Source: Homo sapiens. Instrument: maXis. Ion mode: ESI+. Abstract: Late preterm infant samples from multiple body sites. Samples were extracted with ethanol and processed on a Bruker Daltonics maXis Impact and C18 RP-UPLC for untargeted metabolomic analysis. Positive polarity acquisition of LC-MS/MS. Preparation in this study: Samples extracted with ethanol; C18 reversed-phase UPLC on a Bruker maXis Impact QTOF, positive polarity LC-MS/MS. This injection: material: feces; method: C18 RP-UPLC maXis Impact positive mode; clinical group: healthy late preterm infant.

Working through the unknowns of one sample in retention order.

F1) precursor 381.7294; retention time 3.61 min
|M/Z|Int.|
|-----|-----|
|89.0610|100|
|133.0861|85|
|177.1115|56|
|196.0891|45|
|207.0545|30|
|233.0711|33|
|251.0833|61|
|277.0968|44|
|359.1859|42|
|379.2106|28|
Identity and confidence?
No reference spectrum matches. No formula scored well. By mass alone: 89.0610 C4H9O2+. Often a marker: 89.0610 (polyethylene glycol unit); isomers are possible.

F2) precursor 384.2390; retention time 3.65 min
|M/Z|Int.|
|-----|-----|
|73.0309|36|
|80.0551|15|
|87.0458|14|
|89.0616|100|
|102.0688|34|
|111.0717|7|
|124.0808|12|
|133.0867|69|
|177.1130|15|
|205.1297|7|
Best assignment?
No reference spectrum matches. No formula scored well. By mass alone: 89.0616 C4H9O2+, 87.0458 C4H7O2+. Often a marker: 89.0616 (polyethylene glycol unit); isomers are possible.

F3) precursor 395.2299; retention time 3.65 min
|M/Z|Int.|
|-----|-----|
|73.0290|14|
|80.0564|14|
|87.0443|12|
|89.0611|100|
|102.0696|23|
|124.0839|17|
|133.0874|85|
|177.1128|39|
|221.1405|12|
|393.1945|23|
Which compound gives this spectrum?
Likely magnesium adduct ion: MgC18H33N3O5+.

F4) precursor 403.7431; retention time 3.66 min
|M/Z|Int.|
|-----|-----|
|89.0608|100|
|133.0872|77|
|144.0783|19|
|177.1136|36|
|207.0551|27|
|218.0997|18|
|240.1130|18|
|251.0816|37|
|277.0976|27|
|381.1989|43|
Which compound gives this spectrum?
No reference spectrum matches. No formula scored well. By mass alone: 89.0608 C4H9O2+. Often a marker: 89.0608 (polyethylene glycol unit); isomers are possible.

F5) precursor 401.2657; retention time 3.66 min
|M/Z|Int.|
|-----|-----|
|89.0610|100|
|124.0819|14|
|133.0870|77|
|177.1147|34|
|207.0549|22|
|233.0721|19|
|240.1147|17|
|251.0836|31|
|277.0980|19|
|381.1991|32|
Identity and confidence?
Best ion formula, uncertain: C25H37O4+. A better scan would help confirm this.

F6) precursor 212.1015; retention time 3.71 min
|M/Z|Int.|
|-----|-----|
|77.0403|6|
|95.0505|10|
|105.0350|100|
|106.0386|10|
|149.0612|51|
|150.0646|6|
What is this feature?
Likely 2-(2-Hydroxyethoxy)ethyl benzoate, O=C(OCCOCCO)c1ccccc1 (C11H14O4, [M+H]+). The selected precursor is its M+1 isotope peak.

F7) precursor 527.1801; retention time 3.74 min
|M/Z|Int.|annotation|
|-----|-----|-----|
|140.0479|2||
|153.0561|8|C8H9O3+|
|154.0626|3||
|155.0712|4||
|181.0511|100|C9H9O4+|
|182.0544|10||
|185.0825|20|C9H13O4+|
|199.0618|5|C9H11O5+|
|325.0941|6|C15H17O8+|
|343.1056|3||
Best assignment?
Tentatively COc1cc(C(=O)OCC2OC(Oc3cc(OC)c(OC)c(OC)c3)C(O)C(O)C2O)cc(OC)c1O or a related isomer (C24H30O13, [M+H]+).
Structure candidates for C24H30O13 [M+H]+, most likely first: COc1cc(C(=O)OCC2OC(Oc3cc(OC)c(OC)c(OC)c3)C(O)C(O)C2O)cc(OC)c1O (0.12) | COc1cc(OC)c(OC2OC(COC(=O)c3cc(OC)c(O)c(OC)c3)C(O)C(O)C2O)c(OC)c1 (in silico) (0.04) | something else (0.84)

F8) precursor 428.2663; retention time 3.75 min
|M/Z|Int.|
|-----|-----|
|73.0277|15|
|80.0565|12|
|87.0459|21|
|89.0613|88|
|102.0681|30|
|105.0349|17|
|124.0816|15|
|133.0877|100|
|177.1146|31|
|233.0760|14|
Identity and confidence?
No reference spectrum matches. No formula scored well. By mass alone: 89.0613 C4H9O2+, 87.0459 C4H7O2+, 73.0277 C3H5O2+. Often a marker: 89.0613 (polyethylene glycol unit); isomers are possible.
